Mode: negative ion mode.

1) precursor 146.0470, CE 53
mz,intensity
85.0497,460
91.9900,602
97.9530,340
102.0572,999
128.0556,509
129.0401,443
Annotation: C5H8NO4-; most likely C5H9NO4 as [M-H]-. No structure assigned. The spectrum may be mixed. RT 11.9 min.

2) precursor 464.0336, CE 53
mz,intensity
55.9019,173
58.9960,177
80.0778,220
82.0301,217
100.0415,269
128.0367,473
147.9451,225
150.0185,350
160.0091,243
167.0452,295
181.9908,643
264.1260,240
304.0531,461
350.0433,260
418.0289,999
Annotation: Precursor loses CH2O2 to 418.0289. By mass alone: 82.0301 C4H4NO-. RT 11.7 min.

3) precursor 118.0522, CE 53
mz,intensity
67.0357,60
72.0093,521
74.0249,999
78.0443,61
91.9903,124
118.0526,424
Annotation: By mass alone: 74.0249 C2H4NO2-, 72.0093 C2H2NO2-. RT 11.9 min.

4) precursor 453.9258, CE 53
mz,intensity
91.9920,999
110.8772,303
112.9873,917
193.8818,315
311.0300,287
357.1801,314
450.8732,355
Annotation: Reads as inorganic or metal-containing ion. A better scan would help confirm this. Confidence 0.78. RT 11.7 min.

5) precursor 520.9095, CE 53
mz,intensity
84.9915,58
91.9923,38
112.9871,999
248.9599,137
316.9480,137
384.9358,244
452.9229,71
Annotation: Reads as inorganic or metal-containing ion. Confidence 0.80. RT 11.6 min.

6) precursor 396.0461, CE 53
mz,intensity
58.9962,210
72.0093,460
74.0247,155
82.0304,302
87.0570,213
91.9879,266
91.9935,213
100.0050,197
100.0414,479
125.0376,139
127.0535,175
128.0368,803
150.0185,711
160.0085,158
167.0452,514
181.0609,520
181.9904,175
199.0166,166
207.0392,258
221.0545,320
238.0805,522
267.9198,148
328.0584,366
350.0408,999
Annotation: Reads as magnesium adduct ion (MgC14H15N3O7Cl-). Confidence 0.53. RT 11.6 min.

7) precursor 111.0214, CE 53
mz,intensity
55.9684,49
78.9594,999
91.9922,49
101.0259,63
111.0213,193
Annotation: Reads as inorganic or metal-containing ion. Confidence 0.65. RT 11.8 min.

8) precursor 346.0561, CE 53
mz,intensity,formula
78.9594,999,O3P- metaphosphate
91.9912,57,
96.9710,56,
107.0376,53,
134.0490,73,
147.1678,28,
346.0574,50,precursor
Annotation: [M-H]- of C10H14N5O7P, probably adenosine 5'-monophosphate, Nc1ncnc2c1ncn2C1OC(COP(=O)(O)O)C(O)C1O. Confidence 0.84. RT 11.7 min.
Ranked candidates for C10H14N5O7P [M-H]-: adenosine 5'-monophosphate, Nc1ncnc2c1ncn2C1OC(COP(=O)(O)O)C(O)C1O: 0.84 | other: 0.16

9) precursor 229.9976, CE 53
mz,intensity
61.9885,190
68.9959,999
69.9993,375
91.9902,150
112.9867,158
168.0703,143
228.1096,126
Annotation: Best ion formula, uncertain: C4H3F6O4-. The selected precursor is its M+1 isotope peak. RT 11.9 min.

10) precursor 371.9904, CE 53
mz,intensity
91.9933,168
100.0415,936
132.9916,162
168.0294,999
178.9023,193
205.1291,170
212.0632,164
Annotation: Reads as salt cluster ion (C8H10NO10Na4-). Confidence 0.96. RT 11.6 min.

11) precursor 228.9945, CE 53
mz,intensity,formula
68.9958,999,CF3-
112.9870,282,
182.9897,61,C3HF6O2- (CH2O2 lost)
Annotation: Best ion formula, uncertain: C4H3F6O4-. Confidence 0.84. RT 11.6 min.

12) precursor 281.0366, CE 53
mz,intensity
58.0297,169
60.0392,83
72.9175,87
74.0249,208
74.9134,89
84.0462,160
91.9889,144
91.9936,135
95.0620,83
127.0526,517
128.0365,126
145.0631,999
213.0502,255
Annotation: By mass alone: 95.0620 C5H7N2-, 74.0249 C2H4NO2-, 58.0297 C2H4NO-. RT 11.8 min.

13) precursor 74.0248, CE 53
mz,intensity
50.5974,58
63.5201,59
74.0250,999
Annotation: Best ion formula, uncertain: C2H4NO2-. May be an in-source fragment. RT 11.9 min.

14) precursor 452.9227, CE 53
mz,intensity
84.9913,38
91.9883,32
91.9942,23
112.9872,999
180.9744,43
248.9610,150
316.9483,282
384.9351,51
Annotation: Reads as inorganic or metal-containing ion. Confidence 0.80. RT 11.6 min.

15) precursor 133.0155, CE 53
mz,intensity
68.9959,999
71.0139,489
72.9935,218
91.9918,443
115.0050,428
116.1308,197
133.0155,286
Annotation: Best ion formula, uncertain: C5HN4O-. A better scan would help confirm this. Much of the strong signal is not assigned to this ion. RT 11.9 min.

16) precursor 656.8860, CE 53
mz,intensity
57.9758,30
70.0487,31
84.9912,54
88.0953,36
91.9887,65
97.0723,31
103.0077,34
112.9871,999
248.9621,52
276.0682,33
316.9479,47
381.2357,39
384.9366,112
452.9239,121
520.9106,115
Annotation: Reads as inorganic or metal-containing ion. Confidence 0.80. RT 11.6 min.

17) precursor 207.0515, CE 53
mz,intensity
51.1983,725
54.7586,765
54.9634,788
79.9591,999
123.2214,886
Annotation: Ion formula C7H11O7-; adduct and structure open. A better scan would help confirm this. Much of the strong signal is not assigned to this ion. RT 11.8 min.

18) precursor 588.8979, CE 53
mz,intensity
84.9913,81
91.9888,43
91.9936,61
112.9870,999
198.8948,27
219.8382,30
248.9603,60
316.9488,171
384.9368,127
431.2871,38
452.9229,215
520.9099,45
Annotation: Reads as inorganic or metal-containing ion. Confidence 0.80. RT 11.6 min.

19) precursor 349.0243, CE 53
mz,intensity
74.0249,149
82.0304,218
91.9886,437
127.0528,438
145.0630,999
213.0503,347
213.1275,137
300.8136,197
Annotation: By mass alone: 82.0304 C4H4NO-, 74.0249 C2H4NO2-. RT 11.8 min.

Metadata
Species: Mus musculus
Mass spectrometer: Thermo Q Exactive Orbitrap
Dose: 3 µg per mouse
Treatment: intracerebroventricular leptin
Time: 4 h after injection
Material: duodenum intestinal content
Run details: sample source: Intestinal content; chromatography: HILIC; Merck SeQuant ZIC-HILIC (150 x 2.1 mm, 5 µm)
Study: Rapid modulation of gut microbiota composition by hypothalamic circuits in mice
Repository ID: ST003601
